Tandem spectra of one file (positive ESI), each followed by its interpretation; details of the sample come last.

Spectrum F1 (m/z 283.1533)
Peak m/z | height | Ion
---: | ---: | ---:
196.101 | 187 | 
171.068 | 268 | 
130.130 | 55 | 
109.065 | 217 | C7H9O+ loss of C8H14O4
107.085 | 999 | C8H11+ loss of C7H12O5
-> Best ion formula, uncertain: C15H23O5+. (p = 0.57). Retention 23.5 min.

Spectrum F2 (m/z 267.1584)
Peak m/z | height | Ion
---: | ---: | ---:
237.137 | 47 | 
222.934 | 423 | 
191.084 | 169 | 
142.077 | 226 | 
141.074 | 229 | 
123.079 | 545 | C8H11O+ loss of C7H12O3
122.086 | 313 | 
105.070 | 999 | C8H9+ loss of C7H14O4
-> Best ion formula, uncertain: C15H23O4+. (p = 0.80). Retention 23.7 min.
Candidates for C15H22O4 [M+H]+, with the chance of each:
0.10 CCC(C)(C)C(=O)OC1C2CCC3C(C2)C(=O)OC31
0.06 7-Hydroxytrichodermol, CC1=CC2OC3CC(O)C(C)(C34CO4)C2(C)C(O)C1
0.84 not listed

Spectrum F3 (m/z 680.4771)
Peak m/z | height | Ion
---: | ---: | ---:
680.485 | 51 | C42H67NO4P+ (precursor)
551.324 | 59 | C34H48O4P+ loss of C8H19N
495.266 | 999 | C30H40O4P+ loss of C12H27N
439.200 | 237 | C26H32O4P+
385.157 | 116 | C22H26O4P+
383.138 | 40 | 
303.171 | 47 | 
267.101 | 148 | 
252.266 | 60 | C17H34N+
181.082 | 87 | 
-> [M+NH4]+ of C42H63O4P; a weak lead is Tris(2,4-di-tert-butylphenyl)phosphate, CC(C)(C)c1ccc(OP(=O)(Oc2ccc(C(C)(C)C)cc2C(C)(C)C)Oc2ccc(C(C)(C)C)cc2C(C)(C)C)c(C(C)(C)C)c1 or something close to it. (p = 0.59). Retention 25.2 min.
Candidates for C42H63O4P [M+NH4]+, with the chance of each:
0.22 Tris(2,4-di-tert-butylphenyl)phosphate, CC(C)(C)c1ccc(OP(=O)(Oc2ccc(C(C)(C)C)cc2C(C)(C)C)Oc2ccc(C(C)(C)C)cc2C(C)(C)C)c(C(C)(C)C)c1
0.03 tris(3,5-ditert-butylphenyl) phosphate, CC(C)(C)c1cc(OP(=O)(Oc2cc(C(C)(C)C)cc(C(C)(C)C)c2)Oc2cc(C(C)(C)C)cc(C(C)(C)C)c2)cc(C(C)(C)C)c1
0.75 not listed

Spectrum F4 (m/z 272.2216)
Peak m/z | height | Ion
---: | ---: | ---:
256.164 | 543 | 
201.121 | 41 | 
149.098 | 356 | 
145.102 | 188 | C11H13+ loss of C4H17NO3
137.095 | 369 | C9H13O+ loss of C6H17NO2
124.097 | 135 | 
124.083 | 314 | 
123.082 | 179 | 
121.065 | 685 | C8H9O+ loss of C7H21NO2
119.084 | 999 | C9H11+ loss of C6H19NO3
111.080 | 299 | C7H11O+ loss of C8H19NO2
103.056 | 133 | 
-> Best ion formula, uncertain: C15H30NO3+. (p = 0.70). Retention 26.4 min.

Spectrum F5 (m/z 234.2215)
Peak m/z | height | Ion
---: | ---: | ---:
161.112 | 37 | 
134.098 | 174 | 
132.080 | 158 | 
121.088 | 999 | 
120.078 | 178 | 
107.073 | 555 | 
106.065 | 607 | C7H8N+ loss of C9H20
105.069 | 104 | C8H9+ loss of C8H19N
-> Likely formula C16H27N ([M+H]+, ion C16H28N+). (p = 0.89). Retention 25.2 min.
Candidates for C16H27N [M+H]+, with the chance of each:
0.16 2,4-dimethyl-N-octylaniline, CCCCCCCCNc1ccc(C)cc1C
0.04 3,4-dimethyl-N-octylaniline, CCCCCCCCNc1ccc(C)c(C)c1
0.03 2,5-dimethyl-N-octylaniline, CCCCCCCCNc1cc(C)ccc1C
0.77 not listed

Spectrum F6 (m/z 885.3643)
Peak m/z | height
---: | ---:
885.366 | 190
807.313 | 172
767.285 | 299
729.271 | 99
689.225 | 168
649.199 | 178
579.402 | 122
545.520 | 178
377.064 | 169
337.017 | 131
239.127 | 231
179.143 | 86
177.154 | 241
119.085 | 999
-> Mass differences fit C6H6 to 807.313. By mass alone: 119.085 C9H11+. Retention 24.0 min.

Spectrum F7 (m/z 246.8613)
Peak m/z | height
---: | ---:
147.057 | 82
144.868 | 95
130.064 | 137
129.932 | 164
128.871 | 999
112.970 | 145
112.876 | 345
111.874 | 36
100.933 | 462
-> Reads as inorganic or metal-containing ion. (p = 0.80). Retention 27.9 min.

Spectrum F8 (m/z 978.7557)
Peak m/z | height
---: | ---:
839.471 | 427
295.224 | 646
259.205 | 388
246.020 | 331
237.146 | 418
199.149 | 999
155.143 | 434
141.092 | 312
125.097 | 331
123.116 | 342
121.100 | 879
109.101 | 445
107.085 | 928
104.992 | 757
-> By mass alone: 155.143 C10H19O+, 141.092 C8H13O2+, 123.116 C9H15+, 109.101 C8H13+, 107.085 C8H11+. Retention 24.9 min.

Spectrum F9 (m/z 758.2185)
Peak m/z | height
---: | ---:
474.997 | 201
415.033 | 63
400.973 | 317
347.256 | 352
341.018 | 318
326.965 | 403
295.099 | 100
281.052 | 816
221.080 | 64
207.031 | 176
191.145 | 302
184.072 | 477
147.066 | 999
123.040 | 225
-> Reads as siloxane background ion. (p = 0.95). Retention 26.6 min.

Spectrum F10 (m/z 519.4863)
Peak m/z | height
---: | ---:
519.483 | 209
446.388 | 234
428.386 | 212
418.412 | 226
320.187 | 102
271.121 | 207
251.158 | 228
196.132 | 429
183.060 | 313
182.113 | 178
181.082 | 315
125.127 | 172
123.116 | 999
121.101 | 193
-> By mass alone: 123.116 C9H15+. Retention 24.3 min.

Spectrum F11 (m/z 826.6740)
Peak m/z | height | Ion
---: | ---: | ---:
766.677 | 66 | 
762.409 | 127 | 
741.383 | 88 | 
630.616 | 147 | C42H80NO2+ loss of C6H12O7
622.948 | 177 | 
459.298 | 37 | 
437.207 | 109 | 
380.346 | 121 | 
262.251 | 999 | C18H32N+
250.250 | 264 | 
194.999 | 111 | 
163.088 | 83 | 
161.133 | 111 | C12H17+
161.094 | 137 | C11H13O+
-> Probably HexCer 42:2;O3, C48H91NO9, as [M+H]+. (p = 0.74). Retention 23.8 min.

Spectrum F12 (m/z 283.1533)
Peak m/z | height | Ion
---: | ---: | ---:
195.089 | 66 | 
163.114 | 47 | 
159.117 | 143 | C12H15+ loss of C3H8O5
149.093 | 129 | 
147.079 | 327 | C10H11O+ loss of C5H12O4
133.104 | 252 | 
111.080 | 146 | C7H11O+ loss of C8H12O4
107.085 | 320 | C8H11+ loss of C7H12O5
107.049 | 223 | C7H7O+ loss of C8H16O4
105.070 | 999 | C8H9+ loss of C7H14O5
103.053 | 87 | C8H7+ loss of C7H16O5
-> Best ion formula, uncertain: C15H23O5+. (p = 0.65). Retention 25.2 min.

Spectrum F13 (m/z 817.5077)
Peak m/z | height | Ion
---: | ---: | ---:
591.496 | 999 | 
579.284 | 129 | 
561.272 | 199 | C25H46NaO10S+
555.439 | 114 | 
526.388 | 49 | 
359.171 | 136 | 
353.265 | 139 | 
335.224 | 186 | C17H35O4S+
283.015 | 456 | 
230.996 | 125 | 
176.984 | 119 | 
175.108 | 167 | C10H16NaO+
-> Tentatively the lipid SQDG 32:0 (C41H78O12S, [M+Na]+). A better scan would help confirm this. (p = 0.64). Retention 26.3 min.

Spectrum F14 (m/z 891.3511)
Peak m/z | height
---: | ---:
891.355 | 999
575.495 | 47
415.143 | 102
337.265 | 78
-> Best ion formula, uncertain: C53H58NaO7P2+. This ion alone may not settle the call. (p = 0.58). Retention 26.3 min.

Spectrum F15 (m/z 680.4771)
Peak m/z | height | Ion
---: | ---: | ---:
607.391 | 97 | C38H56O4P+ loss of C4H11N
551.328 | 599 | C34H48O4P+ loss of C8H19N
495.263 | 999 | C30H40O4P+ loss of C12H27N
449.094 | 125 | 
439.201 | 55 | C26H32O4P+
339.312 | 40 | 
182.186 | 323 | 
-> [M+NH4]+ of C42H63O4P; best candidate, uncertain: Tris(2,4-di-tert-butylphenyl)phosphate, CC(C)(C)c1ccc(OP(=O)(Oc2ccc(C(C)(C)C)cc2C(C)(C)C)Oc2ccc(C(C)(C)C)cc2C(C)(C)C)c(C(C)(C)C)c1. Class: Organic phosphoric acids and derivatives. (p = 0.61). Retention 24.5 min.
Candidates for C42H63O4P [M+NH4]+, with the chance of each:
0.61 Tris(2,4-di-tert-butylphenyl)phosphate, CC(C)(C)c1ccc(OP(=O)(Oc2ccc(C(C)(C)C)cc2C(C)(C)C)Oc2ccc(C(C)(C)C)cc2C(C)(C)C)c(C(C)(C)C)c1
0.39 not listed

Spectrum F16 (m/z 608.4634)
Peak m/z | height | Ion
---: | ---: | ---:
569.872 | 44 | 
538.670 | 102 | 
468.734 | 164 | 
426.099 | 87 | 
184.072 | 245 | C5H15NO4P+
179.101 | 63 | 
133.088 | 116 | 
123.078 | 106 | 
111.020 | 127 | C2H8O3P+
109.102 | 47 | C8H13+
104.106 | 999 | C5H14NO+
-> Probably LPC 24:0, C32H66NO7P, as [M+H]+. (p = 0.75). Retention 27.0 min.

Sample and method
Source: Oldenlandia diffusa
Mass spectrometer: 6545 Q-TOF LC/MS
Preparation in this study: 50% ethanol extract; LC-Q-TOF (Agilent 6545), positive ion mode, data-dependent acquisition.
Material: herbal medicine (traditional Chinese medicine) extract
Extract: 50% ethanol
Project: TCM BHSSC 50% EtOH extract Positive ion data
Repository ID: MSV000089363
